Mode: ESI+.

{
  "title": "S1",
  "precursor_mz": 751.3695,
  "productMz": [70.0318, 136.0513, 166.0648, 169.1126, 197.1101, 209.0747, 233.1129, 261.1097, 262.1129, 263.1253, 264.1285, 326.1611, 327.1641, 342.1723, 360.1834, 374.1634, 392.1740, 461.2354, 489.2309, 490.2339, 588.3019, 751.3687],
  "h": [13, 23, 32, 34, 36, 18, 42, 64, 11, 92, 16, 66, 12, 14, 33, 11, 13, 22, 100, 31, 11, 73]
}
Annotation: Tentative composition C38H51N6O10+. This spectrum alone may not be enough to confirm it. Confidence 0.68. RT = 3.1 min.
Annotated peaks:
  166.0648 C12H8N+
  233.1129 C9H17N2O5+
  261.1097 C11H13N6O2+
  263.1253 C11H15N6O2+
  342.1723 C21H20N5+
  374.1634 C26H20N3+
  461.2354 C18H33N6O8+
  489.2309 C19H33N6O9+
  588.3019 C29H42N5O8+
  751.3687 precursor
Chance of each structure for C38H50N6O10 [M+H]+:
  CC(C)C(NC(=O)C1CCCN1C(=O)C(N)Cc1ccc(O)cc1)C(=O)NC(CCC(=O)O)C(=O)N1CCCC1C(=O)NC(Cc1ccccc1)C(=O)O 0.49
  none of these 0.51

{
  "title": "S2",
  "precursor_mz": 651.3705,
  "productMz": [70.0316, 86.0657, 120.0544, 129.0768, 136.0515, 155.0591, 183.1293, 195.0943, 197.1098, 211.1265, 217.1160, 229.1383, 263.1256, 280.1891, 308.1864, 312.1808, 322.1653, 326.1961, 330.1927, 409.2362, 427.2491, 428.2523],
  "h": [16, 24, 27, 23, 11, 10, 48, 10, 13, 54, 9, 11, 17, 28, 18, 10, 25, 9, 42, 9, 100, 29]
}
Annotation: No formula scored well. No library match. RT = 3.2 min

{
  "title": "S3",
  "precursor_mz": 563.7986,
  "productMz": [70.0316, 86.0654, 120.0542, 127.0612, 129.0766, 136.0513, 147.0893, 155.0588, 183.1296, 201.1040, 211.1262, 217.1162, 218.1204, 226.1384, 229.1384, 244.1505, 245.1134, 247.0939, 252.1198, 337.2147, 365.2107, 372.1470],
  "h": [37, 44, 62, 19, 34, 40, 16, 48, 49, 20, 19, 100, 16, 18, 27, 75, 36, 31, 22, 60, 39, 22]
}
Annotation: No formula scored well. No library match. RT = 3.2 min

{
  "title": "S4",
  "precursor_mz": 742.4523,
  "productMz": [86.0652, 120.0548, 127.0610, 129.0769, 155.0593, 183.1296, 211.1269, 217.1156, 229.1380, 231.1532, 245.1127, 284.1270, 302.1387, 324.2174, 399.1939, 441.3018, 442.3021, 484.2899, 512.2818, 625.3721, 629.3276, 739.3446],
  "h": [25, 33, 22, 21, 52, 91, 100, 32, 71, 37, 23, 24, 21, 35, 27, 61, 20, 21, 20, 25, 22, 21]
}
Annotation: Tentative composition C38H60N7O8+. This spectrum alone may not be enough to confirm it. Confidence 0.50. RT = 3.6 min.
Annotated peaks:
  127.0610 C4H7N4O+
  245.1127 C10H17N2O5+
  512.2818 C22H38N7O7+
  629.3276 C31H45N6O8+
Chance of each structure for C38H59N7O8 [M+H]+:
  CCC(C)C(NC(=O)C(NC(=O)C1CCCN1C(=O)C(Cc1ccccc1)NC(=O)C1CCCN1C(=O)CN)C(C)CC)C(=O)NC(C(=O)O)C(C)C 0.11
  CCC(C)C(NC(=O)C1CCCN1C(=O)C(Cc1ccccc1)NC(=O)C1CCCN1C(=O)CN)C(=O)NC(CC(C)C)C(=O)NC(C(=O)O)C(C)C 0.06
  none of these 0.83

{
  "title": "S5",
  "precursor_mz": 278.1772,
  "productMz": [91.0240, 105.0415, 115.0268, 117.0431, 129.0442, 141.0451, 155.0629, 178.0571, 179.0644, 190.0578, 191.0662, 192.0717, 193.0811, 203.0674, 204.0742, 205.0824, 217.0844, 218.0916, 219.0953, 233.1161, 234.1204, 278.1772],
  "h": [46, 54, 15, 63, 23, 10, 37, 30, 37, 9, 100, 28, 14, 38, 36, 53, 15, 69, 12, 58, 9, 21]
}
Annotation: No formula scored well. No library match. RT = 3.8 min

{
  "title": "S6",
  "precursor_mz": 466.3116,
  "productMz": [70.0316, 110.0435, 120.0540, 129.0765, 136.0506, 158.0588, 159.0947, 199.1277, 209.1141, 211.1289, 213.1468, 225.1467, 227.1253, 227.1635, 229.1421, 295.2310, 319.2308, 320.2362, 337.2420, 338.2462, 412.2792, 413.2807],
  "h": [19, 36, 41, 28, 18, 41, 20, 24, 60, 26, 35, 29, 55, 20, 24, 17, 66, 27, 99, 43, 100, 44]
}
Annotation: Mass differences fit 3 H2O to 412.2792. No formula scored well. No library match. RT = 3.9 min

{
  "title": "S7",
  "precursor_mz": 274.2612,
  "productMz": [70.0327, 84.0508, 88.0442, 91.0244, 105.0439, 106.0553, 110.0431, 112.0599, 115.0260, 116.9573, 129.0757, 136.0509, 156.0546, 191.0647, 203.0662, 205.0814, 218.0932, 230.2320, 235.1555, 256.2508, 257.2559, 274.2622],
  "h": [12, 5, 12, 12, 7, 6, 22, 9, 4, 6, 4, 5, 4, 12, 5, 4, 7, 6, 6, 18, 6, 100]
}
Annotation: Mass differences fit H2O to 256.2508. No formula scored well. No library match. RT = 4.2 min

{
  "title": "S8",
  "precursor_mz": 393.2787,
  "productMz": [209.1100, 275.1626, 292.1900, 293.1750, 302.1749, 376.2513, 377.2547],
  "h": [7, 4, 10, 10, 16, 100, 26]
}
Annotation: Mass differences fit NH3 to 376.2513. Formula candidates: C19H41N2O4S+ (38% of fragment height). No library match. RT = 4.4 min

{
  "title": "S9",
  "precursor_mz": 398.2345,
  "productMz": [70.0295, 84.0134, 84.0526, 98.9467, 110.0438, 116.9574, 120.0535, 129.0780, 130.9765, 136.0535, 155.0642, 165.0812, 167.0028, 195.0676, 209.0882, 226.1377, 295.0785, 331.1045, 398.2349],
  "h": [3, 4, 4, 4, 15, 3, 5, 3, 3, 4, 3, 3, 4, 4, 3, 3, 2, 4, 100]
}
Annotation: Tentative composition C24H32NO4+. This scan alone may not settle the call. RT = 4.5 min

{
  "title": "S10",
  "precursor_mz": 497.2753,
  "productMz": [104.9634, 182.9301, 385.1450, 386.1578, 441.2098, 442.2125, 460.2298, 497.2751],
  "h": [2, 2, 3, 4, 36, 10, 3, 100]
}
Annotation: Mass differences fit C4H8 to 441.2098. Formula candidates: C26H41O9+ (45% of fragment height). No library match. RT = 5.6 min

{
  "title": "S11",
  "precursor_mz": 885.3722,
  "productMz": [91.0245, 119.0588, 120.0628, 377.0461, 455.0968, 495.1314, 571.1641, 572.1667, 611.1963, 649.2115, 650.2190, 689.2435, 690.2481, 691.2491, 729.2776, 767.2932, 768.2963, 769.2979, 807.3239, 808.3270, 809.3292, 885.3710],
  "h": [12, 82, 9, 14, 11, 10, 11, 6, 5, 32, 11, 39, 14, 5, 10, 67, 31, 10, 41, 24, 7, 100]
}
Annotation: Tentative composition C42H61O20+. This ion alone may not settle the call. RT = 6.6 min

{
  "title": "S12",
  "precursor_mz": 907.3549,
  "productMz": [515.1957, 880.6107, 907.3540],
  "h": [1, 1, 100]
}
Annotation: Tentative composition C42H60NaO20+. This scan alone may not settle the call. Confidence 0.70. RT = 6.6 min

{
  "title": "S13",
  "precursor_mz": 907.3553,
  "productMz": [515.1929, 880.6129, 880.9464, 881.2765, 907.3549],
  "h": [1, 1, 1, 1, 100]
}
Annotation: Tentative composition C42H60NaO20+. This scan alone may not settle the call. RT = 6.6 min

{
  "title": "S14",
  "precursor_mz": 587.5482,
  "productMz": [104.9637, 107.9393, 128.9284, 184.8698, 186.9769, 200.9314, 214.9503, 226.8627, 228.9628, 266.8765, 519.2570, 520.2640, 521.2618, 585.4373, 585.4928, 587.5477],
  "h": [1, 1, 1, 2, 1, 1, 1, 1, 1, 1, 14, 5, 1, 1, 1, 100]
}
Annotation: Likely inorganic or metal-containing ion. This scan alone may not settle the call. Confidence 0.78. RT = 7.1 min

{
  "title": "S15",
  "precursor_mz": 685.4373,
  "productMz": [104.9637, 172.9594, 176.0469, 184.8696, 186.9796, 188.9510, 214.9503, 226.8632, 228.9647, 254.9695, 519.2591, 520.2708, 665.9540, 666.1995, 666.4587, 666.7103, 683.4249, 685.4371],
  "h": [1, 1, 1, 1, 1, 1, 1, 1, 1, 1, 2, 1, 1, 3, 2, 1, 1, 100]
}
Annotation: Tentative composition C42H63NaO4P+. This ion alone may not settle the call. RT = 7.3 min

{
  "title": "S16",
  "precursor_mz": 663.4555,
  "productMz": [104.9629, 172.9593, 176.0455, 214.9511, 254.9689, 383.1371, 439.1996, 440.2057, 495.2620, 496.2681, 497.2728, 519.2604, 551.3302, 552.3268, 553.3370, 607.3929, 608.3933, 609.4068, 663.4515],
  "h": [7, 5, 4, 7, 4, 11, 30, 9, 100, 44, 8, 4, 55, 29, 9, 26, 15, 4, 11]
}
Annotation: Tentative composition C42H64O4P+. This spectrum alone may not be enough to confirm it. RT = 8.4 min

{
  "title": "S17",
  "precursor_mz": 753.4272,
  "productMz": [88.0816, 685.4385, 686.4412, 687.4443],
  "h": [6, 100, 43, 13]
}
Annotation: Formula candidates: C40H67O9P2+ (86% of fragment height). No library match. RT = 8.5 min

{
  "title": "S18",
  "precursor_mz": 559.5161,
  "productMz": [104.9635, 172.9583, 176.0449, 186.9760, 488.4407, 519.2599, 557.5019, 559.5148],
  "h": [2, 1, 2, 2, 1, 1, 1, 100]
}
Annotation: Likely inorganic or metal-containing ion. This scan alone may not settle the call. Confidence 0.78. RT = 8.6 min

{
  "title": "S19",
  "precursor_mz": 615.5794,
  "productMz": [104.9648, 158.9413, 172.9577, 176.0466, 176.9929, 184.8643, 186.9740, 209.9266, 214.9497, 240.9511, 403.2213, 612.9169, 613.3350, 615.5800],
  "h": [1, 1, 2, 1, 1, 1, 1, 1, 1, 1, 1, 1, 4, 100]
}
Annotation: Likely inorganic or metal-containing ion. This scan alone may not settle the call. Confidence 0.78. RT = 9.1 min

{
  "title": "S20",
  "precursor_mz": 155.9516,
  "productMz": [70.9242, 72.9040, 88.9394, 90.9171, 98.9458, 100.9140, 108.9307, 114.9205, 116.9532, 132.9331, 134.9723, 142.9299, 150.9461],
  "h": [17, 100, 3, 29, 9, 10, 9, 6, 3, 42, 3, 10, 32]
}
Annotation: Likely inorganic or metal-containing ion. Confidence 0.80. RT = 9.5 min

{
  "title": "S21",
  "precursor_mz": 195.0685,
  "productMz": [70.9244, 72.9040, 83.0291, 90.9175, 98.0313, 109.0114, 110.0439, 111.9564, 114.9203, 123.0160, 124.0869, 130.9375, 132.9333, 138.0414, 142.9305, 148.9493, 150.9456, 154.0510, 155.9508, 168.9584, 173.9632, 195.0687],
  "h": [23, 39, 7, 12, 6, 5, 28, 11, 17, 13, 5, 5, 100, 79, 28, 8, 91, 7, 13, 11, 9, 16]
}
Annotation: Likely inorganic or metal-containing ion. Confidence 0.80. RT = 9.7 min

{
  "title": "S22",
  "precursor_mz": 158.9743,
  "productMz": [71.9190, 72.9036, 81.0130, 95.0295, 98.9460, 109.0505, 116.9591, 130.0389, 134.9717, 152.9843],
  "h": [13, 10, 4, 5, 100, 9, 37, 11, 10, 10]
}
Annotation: Likely inorganic or metal-containing ion. Confidence 0.80. RT = 9.8 min

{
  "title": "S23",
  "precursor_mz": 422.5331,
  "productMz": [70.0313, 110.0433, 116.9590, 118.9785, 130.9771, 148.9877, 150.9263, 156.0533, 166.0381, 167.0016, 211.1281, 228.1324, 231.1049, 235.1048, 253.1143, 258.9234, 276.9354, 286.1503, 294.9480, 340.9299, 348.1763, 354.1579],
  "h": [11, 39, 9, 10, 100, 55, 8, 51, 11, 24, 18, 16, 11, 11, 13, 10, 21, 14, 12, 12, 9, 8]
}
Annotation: Likely inorganic or metal-containing ion. This scan alone may not settle the call. Confidence 0.77. RT = 9.9 min

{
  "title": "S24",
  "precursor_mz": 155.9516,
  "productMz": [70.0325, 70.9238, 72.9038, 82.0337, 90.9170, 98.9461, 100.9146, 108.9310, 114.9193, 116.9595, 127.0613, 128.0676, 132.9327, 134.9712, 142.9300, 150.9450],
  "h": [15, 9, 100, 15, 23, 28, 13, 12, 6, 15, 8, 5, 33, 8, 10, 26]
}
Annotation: Likely inorganic or metal-containing ion. Confidence 0.80. RT = 10.0 min

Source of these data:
Organism: Paenibacillus
Mass spectrometer: impact HD
Time: 48 h
Material: bacterial culture extract
Medium: Nutrient Broth
Dataset: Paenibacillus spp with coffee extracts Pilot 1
